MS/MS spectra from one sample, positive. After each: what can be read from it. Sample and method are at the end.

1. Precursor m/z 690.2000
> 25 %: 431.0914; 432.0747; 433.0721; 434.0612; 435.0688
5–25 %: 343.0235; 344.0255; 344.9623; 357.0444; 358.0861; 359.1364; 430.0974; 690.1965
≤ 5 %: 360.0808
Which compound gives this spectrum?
Formula candidates: C25H41NO19P+ 0.16. It comes off at 21.7 min.

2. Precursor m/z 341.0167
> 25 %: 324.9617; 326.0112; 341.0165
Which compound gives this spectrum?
Reads as inorganic or metal-containing ion. A better scan would help confirm this. It comes off at 21.7 min.

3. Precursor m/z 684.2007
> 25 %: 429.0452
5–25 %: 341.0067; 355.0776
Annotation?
Reads as siloxane background ion. A better scan would help confirm this. It comes off at 21.8 min.

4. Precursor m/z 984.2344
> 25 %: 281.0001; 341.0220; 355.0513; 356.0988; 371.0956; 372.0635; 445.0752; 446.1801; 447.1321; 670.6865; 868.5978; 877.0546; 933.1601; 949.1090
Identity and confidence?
Reads as siloxane background ion. A better scan would help confirm this. It comes off at 21.9 min.

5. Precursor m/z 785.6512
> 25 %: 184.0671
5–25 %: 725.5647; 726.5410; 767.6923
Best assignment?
Ion formula probably C45H90N2O6P+. A better scan would help confirm this. Much of the strong signal is not assigned to this ion. It comes off at 21.9 min.

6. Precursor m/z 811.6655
> 25 %: 184.0374 [C4H11NO5P+]; 753.5039; 794.5967
5–25 %: 185.0042; 752.5131
Identity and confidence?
C47H92N2O6P+; most likely C47H91N2O6P as [M+H]+. No structure assigned. A better scan would help confirm this. It comes off at 22.1 min.

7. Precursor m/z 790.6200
> 25 %: 184.0209; 185.0463 [C8H9O5+]
5–25 %: 186.0497
Identity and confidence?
Ion formula probably C47H84NO8+. It comes off at 22.1 min.

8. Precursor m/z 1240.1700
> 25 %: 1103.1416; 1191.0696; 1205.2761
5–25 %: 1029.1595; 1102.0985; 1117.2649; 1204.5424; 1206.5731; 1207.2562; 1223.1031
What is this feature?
Ion formula probably C76H152N4NaO6+. This ion alone may not settle the call. Much of the strong signal is not assigned to this ion. It comes off at 22.2 min.

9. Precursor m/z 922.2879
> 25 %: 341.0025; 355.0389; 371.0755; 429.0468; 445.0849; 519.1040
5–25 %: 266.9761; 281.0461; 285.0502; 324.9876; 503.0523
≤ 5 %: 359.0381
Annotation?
Reads as siloxane background ion. A better scan would help confirm this. It comes off at 22.3 min.

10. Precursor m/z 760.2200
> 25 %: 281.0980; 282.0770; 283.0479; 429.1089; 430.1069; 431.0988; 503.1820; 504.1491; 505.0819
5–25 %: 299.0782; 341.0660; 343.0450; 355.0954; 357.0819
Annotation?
Reads as siloxane background ion. A better scan would help confirm this. It comes off at 22.7 min.

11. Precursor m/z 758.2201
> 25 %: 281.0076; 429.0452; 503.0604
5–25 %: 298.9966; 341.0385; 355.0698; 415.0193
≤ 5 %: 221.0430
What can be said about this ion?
Reads as siloxane background ion. A better scan would help confirm this. It comes off at 22.8 min.

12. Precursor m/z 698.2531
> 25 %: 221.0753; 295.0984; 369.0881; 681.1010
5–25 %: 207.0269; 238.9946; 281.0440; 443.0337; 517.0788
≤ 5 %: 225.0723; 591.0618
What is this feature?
Reads as siloxane background ion. A better scan would help confirm this. It comes off at 23.1 min.

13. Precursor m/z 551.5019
> 25 %: 95.0852 [C7H11+]; 551.5030 [precursor]
5–25 %: 97.1008 [C7H13+]; 109.1010 [C8H13+]; 111.1166 [C8H15+]; 123.1167 [C9H15+]; 137.1324 [C10H17+]; 211.2056 [C14H27O+]; 239.2367 [C16H31O+]
≤ 5 %: 125.1322 [C9H17+]; 151.1480 [C11H19+]; 165.1637 [C12H21+]; 221.2264 [C16H29+]; 267.2680 [C18H35O+]
Identity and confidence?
The ion is C35H67O4+. Class: Glycerolipids. It comes off at 23.2 min.

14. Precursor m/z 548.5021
> 25 %: 107.0489 [C7H7O+]; 149.0597 [C9H9O2+]
5–25 %: 163.1118 [C11H15O+]; 167.0703 [C9H11O3+]
≤ 5 %: 219.1748 [C15H23O+]
What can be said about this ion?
[M+NH4]+ of C35H62O3; probably Irganox 1076, CCCCCCCCCCCCCCCCCCOC(=O)CCc1cc(C(C)(C)C)c(O)c(C(C)(C)C)c1 or a near isomer. Class: Fatty Acyls. It comes off at 23.3 min.
Structure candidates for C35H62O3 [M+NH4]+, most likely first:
- Irganox 1076, CCCCCCCCCCCCCCCCCCOC(=O)CCc1cc(C(C)(C)C)c(O)c(C(C)(C)C)c1, p=0.82
- none of these, p=0.18

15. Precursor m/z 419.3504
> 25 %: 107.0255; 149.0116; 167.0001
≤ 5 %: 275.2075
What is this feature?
Ion formula probably C27H47O3+. A better scan would help confirm this. Much of the strong signal is not assigned to this ion. It comes off at 23.4 min.

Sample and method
Source: Homo sapiens
Instrument: LTQ Velos ETD
Method: LC-MS/MS lipidomics, positive mode
Clinical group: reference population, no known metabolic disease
Material: cerebrospinal fluid
Study: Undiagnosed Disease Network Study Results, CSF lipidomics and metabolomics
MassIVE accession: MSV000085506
